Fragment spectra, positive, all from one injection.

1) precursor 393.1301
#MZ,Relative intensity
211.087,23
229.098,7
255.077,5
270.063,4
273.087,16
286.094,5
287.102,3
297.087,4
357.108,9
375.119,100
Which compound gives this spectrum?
Likely formula C18H20N2O8 ([M+H]+, ion C18H21N2O8+). (p = 0.84). Retention 4.2 min.
Fragment ions: 375.119 = C18H19N2O7+ (loss of H2O) | 357.108 = C18H17N2O6+ (loss of 2 H2O) | 297.087 = C16H13N2O4+ (loss of C2H8O4) | 273.087 = C14H13N2O4+ | 255.077 = C14H11N2O3+ | 229.098 = C13H13N2O2+ | 211.087 = C13H11N2O+

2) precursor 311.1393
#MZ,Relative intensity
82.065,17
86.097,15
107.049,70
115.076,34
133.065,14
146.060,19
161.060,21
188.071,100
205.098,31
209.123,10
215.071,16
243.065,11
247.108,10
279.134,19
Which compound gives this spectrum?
[M+H]+ of C18H18N2O3; a weak lead is O=C(O)C(Cc1c[nH]c2ccccc12)NCc1ccc(O)cc1 or something close to it. (p = 0.52). Retention 4.2 min.
Fragment ions: 247.108 = C13H15N2O3+ (loss of C5H4) | 215.071 = C13H11O3+ (loss of C5H8N2) | 205.098 = C11H13N2O2+ | 188.071 = C11H10NO2+ | 161.060 = C10H9O2+ | 146.060 = C9H8NO+ | 133.065 = C9H9O+ | 115.076 = C6H11O2+ | 107.049 = C7H7O+ | 86.097 = C5H12N+ | 82.065 = C5H8N+
Ranked candidates for C18H18N2O3 [M+H]+: O=C(O)C(Cc1c[nH]c2ccccc12)NCc1ccc(O)cc1, p=16% | other, p=84%

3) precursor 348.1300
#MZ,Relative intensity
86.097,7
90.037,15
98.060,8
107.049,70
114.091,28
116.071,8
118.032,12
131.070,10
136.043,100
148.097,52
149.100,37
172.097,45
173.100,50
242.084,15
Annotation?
Mass differences fit C6H8O6 to 172.097. Fragments with one fitting formula: 172.097 C8H14NO3+, 148.097 C6H14NO3+, 131.070 C6H11O3+, 116.071 C5H10NO2+, 114.091 C6H12NO+, 107.049 C7H7O+, 98.060 C5H8NO+, 86.097 C5H12N+. Candidate ion formulas, none certain: C15H26NO4S2+, score 0.39. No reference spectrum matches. Retention 4.2 min.

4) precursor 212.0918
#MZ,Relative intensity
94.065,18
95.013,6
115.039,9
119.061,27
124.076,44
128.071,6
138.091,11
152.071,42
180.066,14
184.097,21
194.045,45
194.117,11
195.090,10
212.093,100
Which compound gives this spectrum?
Composition C10H14NO4+; not identified further. (p = 0.93). Retention 4.2 min.
Fragment ions: 212.093 = precursor | 184.097 = C9H14NO3+ (loss of CO) | 180.066 = C9H10NO3+ (loss of CH4O) | 152.071 = C8H10NO2+ (loss of C2H4O2) | 138.091 = C8H12NO+ (loss of C2H2O3) | 128.071 = C6H10NO2+ (loss of C4H4O2) | 124.076 = C7H10NO+ (loss of C3H4O3) | 115.039 = C5H7O3+ (loss of C5H7NO) | 95.013 = C5H3O2+ | 94.065 = C6H8N+

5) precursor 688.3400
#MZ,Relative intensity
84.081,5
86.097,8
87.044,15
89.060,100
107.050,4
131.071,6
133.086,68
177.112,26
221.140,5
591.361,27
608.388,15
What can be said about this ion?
Best ion formula, uncertain: C26H58NO17S+. (p = 0.61). Retention 4.3 min.
Fragment ions: 591.361 = C26H55O14+ (loss of H3NO3S) | 177.112 = C8H17O4+ | 133.086 = C6H13O3+ | 131.071 = C6H11O3+ | 89.060 = C4H9O2+ | 87.044 = C4H7O2+
Ranked candidates for C26H54O17S [M+NH4]+: O=S(=O)(O)OCCOCCOCCOCCOCCOCCOCCOCCOCCOCCOCCOCCOCCO, p=49% | other, p=51%

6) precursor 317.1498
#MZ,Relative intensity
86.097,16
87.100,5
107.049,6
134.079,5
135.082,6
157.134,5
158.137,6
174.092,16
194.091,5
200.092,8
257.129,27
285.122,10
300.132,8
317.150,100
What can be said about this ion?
Likely formula C17H20N2O4 ([M+H]+, ion C17H21N2O4+). (p = 0.77). Retention 4.3 min.
Fragment ions: 317.150 = precursor | 257.129 = C15H17N2O2+ (loss of C2H4O2) | 200.092 = C9H14NO4+ | 174.092 = C11H12NO+ | 107.049 = C7H7O+ | 86.097 = C5H12N+

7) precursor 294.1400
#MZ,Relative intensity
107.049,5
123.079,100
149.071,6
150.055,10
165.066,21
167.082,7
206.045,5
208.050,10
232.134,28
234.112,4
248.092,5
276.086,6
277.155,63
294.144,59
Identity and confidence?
No formula scored well. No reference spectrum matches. Retention 4.3 min.

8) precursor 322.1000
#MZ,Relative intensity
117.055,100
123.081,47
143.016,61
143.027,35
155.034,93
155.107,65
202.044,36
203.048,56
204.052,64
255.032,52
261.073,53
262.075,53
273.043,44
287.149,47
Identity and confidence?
Fragments with one fitting formula: 155.034 C7H7O4+, 117.055 C5H9O3+. No formula scored well. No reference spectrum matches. Retention 4.4 min.

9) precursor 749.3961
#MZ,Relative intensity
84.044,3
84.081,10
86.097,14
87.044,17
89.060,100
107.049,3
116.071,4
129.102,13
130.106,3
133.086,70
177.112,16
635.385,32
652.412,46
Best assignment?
Best ion formula, uncertain: C28H65N2O18S+. This ion alone may not settle the call. (p = 0.78). Retention 4.4 min.
Fragment ions: 177.112 = C8H17O4+ | 133.086 = C6H13O3+ | 129.102 = C6H13N2O+ | 89.060 = C4H9O2+ | 87.044 = C4H7O2+ | 86.097 = C5H12N+ | 84.081 = C5H10N+

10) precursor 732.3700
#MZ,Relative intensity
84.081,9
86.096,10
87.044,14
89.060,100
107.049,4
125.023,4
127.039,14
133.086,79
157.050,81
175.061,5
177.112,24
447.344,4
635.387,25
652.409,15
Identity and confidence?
Tentatively O=S(=O)(O)OCCOCCOCCOCCOCCOCCOCCOCCOCCOCCOCCOCCOCCOCCO (C28H58O18S, [M+NH4]+). (p = 0.63). Retention 4.4 min.
Fragment ions: 635.387 = C28H59O15+ (loss of H3NO3S) | 177.112 = C8H17O4+ | 175.061 = C7H11O5+ | 157.050 = C7H9O4+ | 133.086 = C6H13O3+ | 127.039 = C6H7O3+ | 125.023 = C6H5O3+ | 89.060 = C4H9O2+ | 87.044 = C4H7O2+
Ranked candidates for C28H58O18S [M+NH4]+: O=S(=O)(O)OCCOCCOCCOCCOCCOCCOCCOCCOCCOCCOCCOCCOCCOCCO, p=63% | other, p=37%

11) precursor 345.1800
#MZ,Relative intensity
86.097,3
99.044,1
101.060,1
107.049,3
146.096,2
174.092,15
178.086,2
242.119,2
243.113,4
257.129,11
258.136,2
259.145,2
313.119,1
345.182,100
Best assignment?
Likely formula C19H24N2O4 ([M+H]+, ion C19H25N2O4+). (p = 0.81). Retention 4.4 min.
Fragment ions: 345.182 = precursor | 259.145 = C15H19N2O2+ (loss of C4H6O2) | 258.136 = C15H18N2O2+• | 257.129 = C15H17N2O2+ (loss of C4H8O2) | 243.113 = C14H15N2O2+ | 242.119 = C15H16NO2+ | 178.086 = C10H12NO2+ | 174.092 = C11H12NO+ | 146.096 = C10H12N+ | 107.049 = C7H7O+ | 101.060 = C5H9O2+ | 99.044 = C5H7O2+ | 86.097 = C5H12N+

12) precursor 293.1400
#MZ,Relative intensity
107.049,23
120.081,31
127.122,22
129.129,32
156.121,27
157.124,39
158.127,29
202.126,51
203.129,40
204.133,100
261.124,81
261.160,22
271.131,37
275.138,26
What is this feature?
Fragments with one fitting formula: 120.081 C8H10N+, 107.049 C7H7O+. Possible markers: 120.081 (phenylalanine immonium). No formula scored well. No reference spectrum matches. Retention 4.4 min.

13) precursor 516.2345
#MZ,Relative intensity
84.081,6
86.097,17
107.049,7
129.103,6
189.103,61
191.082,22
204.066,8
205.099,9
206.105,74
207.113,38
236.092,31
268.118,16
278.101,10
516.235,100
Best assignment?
Fragments with one fitting formula: 129.103 C6H13N2O+, 107.049 C7H7O+, 86.097 C5H12N+, 84.081 C5H10N+. Possible markers: 86.097 (leucine or isoleucine immonium). No formula scored well. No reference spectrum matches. Retention 4.5 min.

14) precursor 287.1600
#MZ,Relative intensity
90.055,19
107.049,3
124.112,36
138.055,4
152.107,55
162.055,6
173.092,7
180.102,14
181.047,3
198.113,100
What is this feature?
Candidate ion formulas, none certain: C13H23N2O5+, score 0.63. If right, neutral C13H22N2O5, [M+H]+. If C13H23N2O5+: main product ions: 198.113 C10H16NO3+, 180.102 C10H14NO2+, 173.092 C7H13N2O3+, 152.107 C9H14NO+, 124.112 C8H14N+, 90.055 C3H8NO2+. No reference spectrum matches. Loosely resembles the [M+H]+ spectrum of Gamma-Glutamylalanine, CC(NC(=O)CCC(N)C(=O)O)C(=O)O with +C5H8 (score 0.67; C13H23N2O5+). Retention 4.5 min.

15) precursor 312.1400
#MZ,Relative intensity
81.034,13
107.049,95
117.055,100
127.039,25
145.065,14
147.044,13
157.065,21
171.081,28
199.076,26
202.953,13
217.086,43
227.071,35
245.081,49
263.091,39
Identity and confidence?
Fragments with one fitting formula: 127.039 C6H7O3+, 117.055 C5H9O3+, 107.049 C7H7O+, 81.034 C5H5O+. No formula scored well. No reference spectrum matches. Retention 4.5 min.

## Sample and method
Source given for the study: environmental samples
MS platform: Q Exactive
Study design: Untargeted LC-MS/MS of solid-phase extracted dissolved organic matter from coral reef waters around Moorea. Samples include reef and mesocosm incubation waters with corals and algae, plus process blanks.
Setting: coral reef, Moorea
Material: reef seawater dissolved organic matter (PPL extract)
Extract: solid-phase extraction (PPL)
Project: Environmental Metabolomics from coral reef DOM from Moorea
